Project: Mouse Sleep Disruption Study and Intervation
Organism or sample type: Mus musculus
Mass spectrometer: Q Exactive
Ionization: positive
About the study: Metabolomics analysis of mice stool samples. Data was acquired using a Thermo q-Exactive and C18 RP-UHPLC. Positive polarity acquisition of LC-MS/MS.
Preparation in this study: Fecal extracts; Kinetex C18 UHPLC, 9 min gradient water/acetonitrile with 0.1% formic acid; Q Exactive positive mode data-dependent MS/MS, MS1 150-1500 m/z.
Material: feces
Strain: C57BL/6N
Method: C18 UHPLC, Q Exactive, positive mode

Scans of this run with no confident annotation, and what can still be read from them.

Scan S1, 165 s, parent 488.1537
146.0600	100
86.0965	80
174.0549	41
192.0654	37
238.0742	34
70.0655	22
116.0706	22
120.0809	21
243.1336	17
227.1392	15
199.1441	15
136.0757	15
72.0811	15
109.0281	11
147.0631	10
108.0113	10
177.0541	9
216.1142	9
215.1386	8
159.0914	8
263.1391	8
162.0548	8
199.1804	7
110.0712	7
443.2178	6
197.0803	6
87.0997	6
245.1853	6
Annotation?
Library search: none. No confident formula. By mass alone: 159.0914 C10H11N2+, 120.0809 C8H10N+, 116.0706 C5H10NO2+, 86.0965 C5H12N+, 72.0811 C4H10N+, 70.0655 C4H8N+.

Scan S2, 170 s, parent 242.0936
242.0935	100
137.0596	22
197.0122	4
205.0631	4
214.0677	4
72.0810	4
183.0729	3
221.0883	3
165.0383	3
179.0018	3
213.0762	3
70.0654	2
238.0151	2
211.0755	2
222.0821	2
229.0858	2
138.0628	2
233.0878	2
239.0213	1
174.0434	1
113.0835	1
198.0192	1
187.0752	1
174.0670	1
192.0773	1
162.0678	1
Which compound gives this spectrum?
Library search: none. Candidate ion formulas, none certain: C13H12N3O2+ (40% of fragment height). By mass alone: 72.0810 C4H10N+, 70.0654 C4H8N+.

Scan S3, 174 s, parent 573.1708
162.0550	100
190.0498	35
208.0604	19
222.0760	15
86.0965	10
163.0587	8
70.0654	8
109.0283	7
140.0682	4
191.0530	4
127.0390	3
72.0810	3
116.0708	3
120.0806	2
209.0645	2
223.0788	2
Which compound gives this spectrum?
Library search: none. No confident formula. By mass alone: 86.0965 C5H12N+, 70.0654 C4H8N+.
